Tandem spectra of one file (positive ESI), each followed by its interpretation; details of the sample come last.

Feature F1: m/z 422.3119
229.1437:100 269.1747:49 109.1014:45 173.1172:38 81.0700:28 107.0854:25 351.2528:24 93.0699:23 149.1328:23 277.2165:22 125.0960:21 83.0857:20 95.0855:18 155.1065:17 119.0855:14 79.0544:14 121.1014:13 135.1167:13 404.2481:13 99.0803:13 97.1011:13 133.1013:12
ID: Probably MG 18:1;O3, C21H40O7, as [M+NH4]+. RT 4.0 min.
Annotated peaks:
79.0544: C6H7+
81.0700: C6H9+
83.0857: C6H11+
93.0699: C7H9+
95.0855: C7H11+
97.1011: C7H13+
99.0803: C6H11O+
107.0854: C8H11+
109.1014: C8H13+
119.0855: C9H11+
121.1014: C9H13+
125.0960: C8H13O+
133.1013: C10H13+
135.1167: C10H15+
149.1328: C11H17+
155.1065: C9H15O2+
173.1172: C9H17O3+
229.1437: C12H21O4+
277.2165: C18H29O2+
351.2528: C21H35O4+ (loss of H9NO3)

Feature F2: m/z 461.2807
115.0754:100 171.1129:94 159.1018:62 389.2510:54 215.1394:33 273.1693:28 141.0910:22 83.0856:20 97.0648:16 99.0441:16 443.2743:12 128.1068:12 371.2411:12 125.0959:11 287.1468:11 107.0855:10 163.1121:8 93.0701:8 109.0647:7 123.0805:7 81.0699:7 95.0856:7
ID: Fragments with one fitting formula: 171.1129 C8H15N2O2+, 163.1121 C11H15O+, 159.1018 C8H15O3+, 141.0910 C8H13O2+, 128.1068 C7H14NO+, 125.0959 C8H13O+, 123.0805 C8H11O+, 115.0754 C6H11O2+, 109.0647 C7H9O+, 107.0855 C8H11+, 99.0441 C5H7O2+, 97.0648 C6H9O+, 95.0856 C7H11+, 93.0701 C7H9+, 83.0856 C6H11+, 81.0699 C6H9+. RT 4.1 min.

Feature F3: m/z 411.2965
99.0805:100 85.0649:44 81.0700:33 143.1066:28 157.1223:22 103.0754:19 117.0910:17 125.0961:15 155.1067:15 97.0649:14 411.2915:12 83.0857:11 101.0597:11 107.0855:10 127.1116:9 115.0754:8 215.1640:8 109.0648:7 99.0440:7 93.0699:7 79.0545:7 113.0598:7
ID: Best ion formula, uncertain: C20H43O8+. A better scan would help confirm this. RT 3.8 min.
Annotated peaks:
79.0545: C6H7+
81.0700: C6H9+
83.0857: C6H11+
85.0649: C5H9O+
93.0699: C7H9+
97.0649: C6H9O+
99.0440: C5H7O2+
99.0805: C6H11O+
101.0597: C5H9O2+
103.0754: C5H11O2+
107.0855: C8H11+
109.0648: C7H9O+
113.0598: C6H9O2+
115.0754: C6H11O2+
117.0910: C6H13O2+
125.0961: C8H13O+
127.1116: C8H15O+
143.1066: C8H15O2+
155.1067: C9H15O2+
157.1223: C9H17O2+
215.1640: C12H23O3+
411.2915: C20H43O8+ precursor

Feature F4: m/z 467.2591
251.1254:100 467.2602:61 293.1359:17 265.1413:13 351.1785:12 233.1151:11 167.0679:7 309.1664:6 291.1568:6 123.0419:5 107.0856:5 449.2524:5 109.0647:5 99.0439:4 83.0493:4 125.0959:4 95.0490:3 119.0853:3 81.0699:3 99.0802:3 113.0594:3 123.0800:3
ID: Best ion formula, uncertain: C23H40NaO8+. A better scan would help confirm this. RT 4.0 min.
Annotated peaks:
83.0493: C5H7O+
99.0439: C5H7O2+
107.0856: C8H11+
109.0647: C7H9O+
123.0419: C5H8NaO2+
167.0679: C7H12NaO3+
233.1151: C12H18NaO3+
251.1254: C12H20NaO4+
265.1413: C13H22NaO4+
291.1568: C15H24NaO4+
293.1359: C14H22NaO5+
309.1664: C15H26NaO5+
351.1785: C17H28NaO6+
449.2524: C23H38NaO7+ (loss of H2O)
467.2602: C23H40NaO8+ precursor

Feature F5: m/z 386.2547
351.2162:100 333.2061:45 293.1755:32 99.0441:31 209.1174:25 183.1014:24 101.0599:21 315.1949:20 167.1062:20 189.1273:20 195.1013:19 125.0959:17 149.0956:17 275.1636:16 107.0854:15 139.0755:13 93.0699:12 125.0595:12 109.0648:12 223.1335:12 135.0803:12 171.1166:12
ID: Best ion formula, uncertain: C20H36NO6+. RT 4.0 min.
Annotated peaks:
93.0699: C7H9+
99.0441: C5H7O2+
101.0599: C5H9O2+
107.0854: C8H11+
109.0648: C7H9O+
125.0595: C7H9O2+
125.0959: C8H13O+
135.0803: C9H11O+
139.0755: C8H11O2+
149.0956: C10H13O+
167.1062: C10H15O2+
171.1166: C13H15+
183.1014: C10H15O3+
189.1273: C13H17O+
195.1013: C11H15O3+
209.1174: C12H17O3+
223.1335: C13H19O3+
275.1636: C17H23O3+
293.1755: C17H25O4+ (loss of C3H11NO2)
315.1949: C20H27O3+ (loss of H9NO3)
333.2061: C20H29O4+ (loss of 2 H2O + NH3)
351.2162: C20H31O5+ (loss of H2O + NH3)

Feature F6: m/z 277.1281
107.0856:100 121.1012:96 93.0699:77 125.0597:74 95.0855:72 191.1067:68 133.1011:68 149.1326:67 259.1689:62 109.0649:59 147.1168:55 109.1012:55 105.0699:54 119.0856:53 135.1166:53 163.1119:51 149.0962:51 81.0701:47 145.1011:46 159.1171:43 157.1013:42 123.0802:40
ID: Likely Triethyl citrate, CCOC(=O)CC(O)(CC(=O)OCC)C(=O)OCC (C12H20O7, [M+H]+). A better scan would help confirm this. RT 3.8 min.
Structure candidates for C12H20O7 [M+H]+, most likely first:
Triethyl citrate, CCOC(=O)CC(O)(CC(=O)OCC)C(=O)OCC: 0.73
diethyl 3-hydroxy-3-(2-methoxyacetyl)pentanedioate, CCOC(=O)CC(O)(CC(=O)OCC)C(=O)COC: 0.03
something else: 0.24
Annotated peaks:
81.0701: C6H9+
93.0699: C7H9+
95.0855: C7H11+
105.0699: C8H9+
107.0856: C8H11+
109.0649: C7H9O+
109.1012: C8H13+
119.0856: C9H11+
121.1012: C9H13+
123.0802: C8H11O+
125.0597: C7H9O2+
133.1011: C10H13+
135.1166: C10H15+
145.1011: C11H13+
147.1168: C11H15+
149.0962: C10H13O+
163.1119: C11H15O+

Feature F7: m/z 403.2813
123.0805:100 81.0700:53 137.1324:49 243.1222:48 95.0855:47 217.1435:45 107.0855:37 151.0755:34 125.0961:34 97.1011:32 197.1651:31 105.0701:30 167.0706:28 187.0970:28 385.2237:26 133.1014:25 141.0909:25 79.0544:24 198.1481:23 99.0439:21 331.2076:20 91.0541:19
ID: Best ion formula, uncertain: C23H40NaO4+. The call may need more than this one scan. RT 3.9 min.
Structure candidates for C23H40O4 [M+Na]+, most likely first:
CC1(C)OCC(C2(C)CCC3C(C)(CCC4C(C)(C)C(O)CCC34C)O2)O1: 0.09
CC1CCC2C3(C)COC(C)(C)OC3CCC2(C)C12CCC(C)(CCO)O2 (in silico): 0.03
something else: 0.88
Annotated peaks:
79.0544: C6H7+
81.0700: C6H9+
91.0541: C7H7+
95.0855: C7H11+
97.1011: C7H13+
99.0439: C5H7O2+
105.0701: C8H9+
107.0855: C8H11+
123.0805: C8H11O+
125.0961: C8H13O+
133.1014: C10H13+
137.1324: C10H17+
141.0909: C8H13O2+
151.0755: C9H11O2+
167.0706: C9H11O3+
187.0970: C9H15O4+
217.1435: C11H21O4+

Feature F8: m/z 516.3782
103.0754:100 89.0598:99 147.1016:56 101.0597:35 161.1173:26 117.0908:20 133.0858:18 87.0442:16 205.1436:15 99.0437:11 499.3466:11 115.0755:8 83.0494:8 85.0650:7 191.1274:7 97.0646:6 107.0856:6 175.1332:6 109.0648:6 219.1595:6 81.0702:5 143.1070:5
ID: Fragments with one fitting formula: 161.1173 C8H17O3+, 147.1016 C7H15O3+, 143.1070 C8H15O2+, 133.0858 C6H13O3+, 115.0755 C6H11O2+, 109.0648 C7H9O+, 107.0856 C8H11+, 103.0754 C5H11O2+, 101.0597 C5H9O2+, 97.0646 C6H9O+, 89.0598 C4H9O2+, 87.0442 C4H7O2+, 85.0650 C5H9O+, 83.0494 C5H7O+, 81.0702 C6H9+. Often a marker: 133.0858 (polyethylene glycol unit), 89.0598 (polyethylene glycol unit); isomers are possible. RT 3.8 min.

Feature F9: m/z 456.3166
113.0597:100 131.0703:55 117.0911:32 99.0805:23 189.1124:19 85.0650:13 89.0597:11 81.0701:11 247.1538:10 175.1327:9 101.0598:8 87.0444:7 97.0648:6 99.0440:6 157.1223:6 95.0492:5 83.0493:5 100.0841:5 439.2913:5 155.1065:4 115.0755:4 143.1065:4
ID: Ion C21H46NO9+, likely [M+NH4]+ of C21H42O9; structure open. A better scan would help confirm this. RT 3.9 min.
Annotated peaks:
81.0701: C6H9+
83.0493: C5H7O+
85.0650: C5H9O+
87.0444: C4H7O2+
89.0597: C4H9O2+
95.0492: C6H7O+
97.0648: C6H9O+
99.0440: C5H7O2+
99.0805: C6H11O+
101.0598: C5H9O2+
113.0597: C6H9O2+
115.0755: C6H11O2+
117.0911: C6H13O2+
131.0703: C6H11O3+
143.1065: C8H15O2+
155.1065: C9H15O2+
157.1223: C9H17O2+
175.1327: C9H19O3+
189.1124: C9H17O4+
247.1538: C12H23O5+
439.2913: C21H43O9+ (loss of NH3)

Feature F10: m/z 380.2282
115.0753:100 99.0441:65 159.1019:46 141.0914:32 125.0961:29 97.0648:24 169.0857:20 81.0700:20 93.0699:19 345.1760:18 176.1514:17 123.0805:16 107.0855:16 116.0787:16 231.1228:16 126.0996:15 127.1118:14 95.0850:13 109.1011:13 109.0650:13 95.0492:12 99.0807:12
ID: Ion C17H34NO8+, likely [M+NH4]+ of C17H30O8; structure open. RT 3.8 min.
Annotated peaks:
81.0700: C6H9+
93.0699: C7H9+
95.0492: C6H7O+
95.0850: C7H11+
97.0648: C6H9O+
99.0441: C5H7O2+
99.0807: C6H11O+
107.0855: C8H11+
109.0650: C7H9O+
109.1011: C8H13+
115.0753: C6H11O2+
123.0805: C8H11O+
125.0961: C8H13O+
127.1118: C8H15O+
141.0914: C8H13O2+
159.1019: C8H15O3+
169.0857: C9H13O3+
231.1228: C11H19O5+

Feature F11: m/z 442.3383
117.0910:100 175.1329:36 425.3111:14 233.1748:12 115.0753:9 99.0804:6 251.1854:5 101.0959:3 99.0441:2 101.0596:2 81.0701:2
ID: Likely PPG (7), CC(O)COC(C)COC(C)COC(C)COC(C)COC(C)COC(C)CO (C21H44O8, [M+NH4]+). RT 4.0 min.
Structure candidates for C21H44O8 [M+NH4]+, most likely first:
PPG (7), CC(O)COC(C)COC(C)COC(C)COC(C)COC(C)COC(C)CO: 0.75
CC(O)COCC(C)OCC(C)OCC(C)OCC(C)OCC(C)OCC(C)O: 0.04
something else: 0.21
Annotated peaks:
99.0804: C6H11O+
115.0753: C6H11O2+
117.0910: C6H13O2+
175.1329: C9H19O3+
233.1748: C12H25O4+
251.1854: C12H27O5+
425.3111: C21H45O8+ (loss of NH3)

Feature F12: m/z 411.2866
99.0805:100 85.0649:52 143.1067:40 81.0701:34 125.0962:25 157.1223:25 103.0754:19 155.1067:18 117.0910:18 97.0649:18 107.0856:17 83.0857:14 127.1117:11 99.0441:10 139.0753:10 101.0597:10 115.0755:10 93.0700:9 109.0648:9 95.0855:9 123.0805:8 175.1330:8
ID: Fragments with one fitting formula: 157.1223 C9H17O2+, 155.1067 C9H15O2+, 143.1067 C8H15O2+, 127.1117 C8H15O+, 125.0962 C8H13O+, 123.0805 C8H11O+, 117.0910 C6H13O2+, 115.0755 C6H11O2+, 109.0648 C7H9O+, 107.0856 C8H11+, 103.0754 C5H11O2+, 101.0597 C5H9O2+, 99.0805 C6H11O+, 99.0441 C5H7O2+, 97.0649 C6H9O+, 95.0855 C7H11+, 93.0700 C7H9+, 85.0649 C5H9O+, 83.0857 C6H11+, 81.0701 C6H9+. Formula candidates: C22H39N2O5+ 0.23; C20H44O6P+ 0.19. RT 3.8 min.

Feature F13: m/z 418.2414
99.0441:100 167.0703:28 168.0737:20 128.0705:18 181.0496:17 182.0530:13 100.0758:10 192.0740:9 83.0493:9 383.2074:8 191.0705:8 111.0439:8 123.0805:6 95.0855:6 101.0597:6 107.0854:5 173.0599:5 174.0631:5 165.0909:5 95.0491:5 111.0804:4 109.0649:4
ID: Fragments with one fitting formula: 128.0705 C6H10NO2+, 123.0805 C8H11O+, 111.0439 C6H7O2+, 107.0854 C8H11+, 101.0597 C5H9O2+, 100.0758 C5H10NO+, 99.0441 C5H7O2+, 95.0855 C7H11+, 83.0493 C5H7O+. RT 3.9 min.

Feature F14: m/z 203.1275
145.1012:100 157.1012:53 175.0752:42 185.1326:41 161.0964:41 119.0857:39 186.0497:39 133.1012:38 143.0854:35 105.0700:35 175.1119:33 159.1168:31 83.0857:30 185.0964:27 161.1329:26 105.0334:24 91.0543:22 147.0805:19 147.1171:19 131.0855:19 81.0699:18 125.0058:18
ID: Best ion formula, uncertain: C10H19O4+. A better scan would help confirm this. RT 3.9 min.

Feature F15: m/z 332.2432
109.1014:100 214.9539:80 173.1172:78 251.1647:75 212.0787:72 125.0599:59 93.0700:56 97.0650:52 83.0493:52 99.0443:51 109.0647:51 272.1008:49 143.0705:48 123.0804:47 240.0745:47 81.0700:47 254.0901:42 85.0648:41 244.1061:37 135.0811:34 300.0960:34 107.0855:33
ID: Ion C17H34NO5+, likely [M+NH4]+ of C17H30O5; structure open. RT 3.9 min.
Structure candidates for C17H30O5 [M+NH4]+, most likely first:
CCOC(=O)C=C(C)CCC(O)C1(C)CCC(C(C)(C)O)O1: 0.19
something else: 0.81
Annotated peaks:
81.0700: C6H9+
83.0493: C5H7O+
85.0648: C5H9O+
93.0700: C7H9+
97.0650: C6H9O+
99.0443: C5H7O2+
107.0855: C8H11+
109.0647: C7H9O+
109.1014: C8H13+
123.0804: C8H11O+
125.0599: C7H9O2+
135.0811: C9H11O+
143.0705: C7H11O3+
173.1172: C9H17O3+
251.1647: C15H23O3+ (loss of C2H11NO2)

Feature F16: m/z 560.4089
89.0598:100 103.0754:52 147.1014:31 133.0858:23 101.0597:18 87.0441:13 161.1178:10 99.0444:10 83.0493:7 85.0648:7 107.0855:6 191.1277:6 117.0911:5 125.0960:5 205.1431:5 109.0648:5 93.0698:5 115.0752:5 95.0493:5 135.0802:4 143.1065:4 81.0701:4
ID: Fragments with one fitting formula: 161.1178 C8H17O3+, 147.1014 C7H15O3+, 133.0858 C6H13O3+, 125.0960 C8H13O+, 117.0911 C6H13O2+, 109.0648 C7H9O+, 107.0855 C8H11+, 103.0754 C5H11O2+, 101.0597 C5H9O2+, 99.0444 C5H7O2+, 89.0598 C4H9O2+, 87.0441 C4H7O2+, 85.0648 C5H9O+, 83.0493 C5H7O+. Often a marker: 133.0858 (polyethylene glycol unit), 89.0598 (polyethylene glycol unit); isomers are possible. Formula candidates: C30H59NO6P+ 0.41. RT 3.9 min.

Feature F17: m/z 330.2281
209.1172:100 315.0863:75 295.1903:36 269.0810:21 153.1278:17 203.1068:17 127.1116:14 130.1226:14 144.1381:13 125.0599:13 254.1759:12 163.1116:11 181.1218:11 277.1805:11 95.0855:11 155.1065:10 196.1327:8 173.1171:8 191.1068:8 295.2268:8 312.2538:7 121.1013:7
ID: Composition C17H32NO5+; not identified further. A better scan would help confirm this. Much of the strong signal is not assigned to this ion. RT 3.8 min.

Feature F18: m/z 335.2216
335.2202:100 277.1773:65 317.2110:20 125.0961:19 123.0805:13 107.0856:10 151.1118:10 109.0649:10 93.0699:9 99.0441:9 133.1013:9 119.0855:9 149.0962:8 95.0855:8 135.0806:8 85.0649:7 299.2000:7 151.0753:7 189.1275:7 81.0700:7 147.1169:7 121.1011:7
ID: Composition C20H31O4+; not identified further. A better scan would help confirm this. RT 3.9 min.
Annotated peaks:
81.0700: C6H9+
85.0649: C5H9O+
93.0699: C7H9+
95.0855: C7H11+
99.0441: C5H7O2+
107.0856: C8H11+
109.0649: C7H9O+
119.0855: C9H11+
121.1011: C9H13+
123.0805: C8H11O+
125.0961: C8H13O+
133.1013: C10H13+
135.0806: C9H11O+
147.1169: C11H15+
149.0962: C10H13O+
151.0753: C9H11O2+
151.1118: C10H15O+
189.1275: C13H17O+
299.2000: C20H27O2+ (loss of 2 H2O)
317.2110: C20H29O3+ (loss of H2O)
335.2202: C20H31O4+ precursor

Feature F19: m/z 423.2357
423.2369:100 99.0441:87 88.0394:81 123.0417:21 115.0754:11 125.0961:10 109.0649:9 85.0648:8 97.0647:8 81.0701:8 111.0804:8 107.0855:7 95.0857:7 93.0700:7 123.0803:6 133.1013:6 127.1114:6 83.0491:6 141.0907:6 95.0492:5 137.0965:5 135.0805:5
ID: Best ion formula, uncertain: C21H36NaO7+. The call may need more than this one scan. RT 3.9 min.
Annotated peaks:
81.0701: C6H9+
83.0491: C5H7O+
85.0648: C5H9O+
93.0700: C7H9+
95.0492: C6H7O+
95.0857: C7H11+
97.0647: C6H9O+
99.0441: C5H7O2+
107.0855: C8H11+
109.0649: C7H9O+
111.0804: C7H11O+
115.0754: C6H11O2+
123.0417: C5H8NaO2+
123.0803: C8H11O+
125.0961: C8H13O+
127.1114: C8H15O+
133.1013: C10H13+
135.0805: C9H11O+
137.0965: C9H13O+
141.0907: C8H13O2+
423.2369: C21H36NaO7+ precursor

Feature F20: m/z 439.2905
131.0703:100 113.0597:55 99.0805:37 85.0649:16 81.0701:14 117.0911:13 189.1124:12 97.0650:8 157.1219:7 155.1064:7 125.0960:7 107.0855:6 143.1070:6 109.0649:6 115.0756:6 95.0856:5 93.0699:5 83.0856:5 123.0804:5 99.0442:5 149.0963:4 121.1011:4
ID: Best ion formula, uncertain: C21H43O9+. This ion alone may not settle the call. RT 4.0 min.
Annotated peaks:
81.0701: C6H9+
83.0856: C6H11+
85.0649: C5H9O+
93.0699: C7H9+
95.0856: C7H11+
97.0650: C6H9O+
99.0442: C5H7O2+
99.0805: C6H11O+
107.0855: C8H11+
109.0649: C7H9O+
113.0597: C6H9O2+
115.0756: C6H11O2+
117.0911: C6H13O2+
121.1011: C9H13+
123.0804: C8H11O+
125.0960: C8H13O+
131.0703: C6H11O3+
143.1070: C8H15O2+
149.0963: C10H13O+
155.1064: C9H15O2+
157.1219: C9H17O2+
189.1124: C9H17O4+

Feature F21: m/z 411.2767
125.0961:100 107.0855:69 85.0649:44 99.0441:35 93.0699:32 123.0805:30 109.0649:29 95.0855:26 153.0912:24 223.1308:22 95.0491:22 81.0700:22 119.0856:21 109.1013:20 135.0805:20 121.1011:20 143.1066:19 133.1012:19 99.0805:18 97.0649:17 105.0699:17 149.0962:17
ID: Fragments with one fitting formula: 149.0962 C10H13O+, 143.1066 C8H15O2+, 135.0805 C9H11O+, 133.1012 C10H13+, 125.0961 C8H13O+, 123.0805 C8H11O+, 121.1011 C9H13+, 119.0856 C9H11+, 109.1013 C8H13+, 109.0649 C7H9O+, 107.0855 C8H11+, 105.0699 C8H9+, 99.0805 C6H11O+, 99.0441 C5H7O2+, 97.0649 C6H9O+, 95.0855 C7H11+, 95.0491 C6H7O+, 93.0699 C7H9+, 85.0649 C5H9O+, 81.0700 C6H9+. RT 4.0 min.

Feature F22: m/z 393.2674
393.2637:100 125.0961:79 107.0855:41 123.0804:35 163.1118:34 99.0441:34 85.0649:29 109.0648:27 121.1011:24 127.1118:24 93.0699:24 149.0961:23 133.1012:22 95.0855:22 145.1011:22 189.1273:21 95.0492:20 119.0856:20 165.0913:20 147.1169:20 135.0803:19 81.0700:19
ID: Formula candidates: C20H41O5S+ 0.89. If right, neutral C20H40O5S, [M+H]+. If C20H41O5S+: main product ions: 189.1273 C13H17O+, 165.0913 C10H13O2+, 163.1118 C11H15O+, 149.0961 C10H13O+, 147.1169 C11H15+, 145.1011 C11H13+, 135.0803 C9H11O+, 133.1012 C10H13+, 127.1118 C8H15O+, 125.0961 C8H13O+, 123.0804 C8H11O+, 121.1011 C9H13+, 119.0856 C9H11+, 109.0648 C7H9O+, 107.0855 C8H11+, 99.0441 C5H7O2+, 95.0855 C7H11+, 95.0492 C6H7O+, 93.0699 C7H9+, 85.0649 C5H9O+, 81.0700 C6H9+. RT 4.0 min.

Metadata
Source given for the study: Homo sapiens
Mass spectrometer: Q Exactive
Preparation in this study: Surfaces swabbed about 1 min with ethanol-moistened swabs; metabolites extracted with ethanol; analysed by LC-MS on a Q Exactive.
Material: surface swab
Extract: ethanol
Setting: house
Dataset: Homechem LCMS data
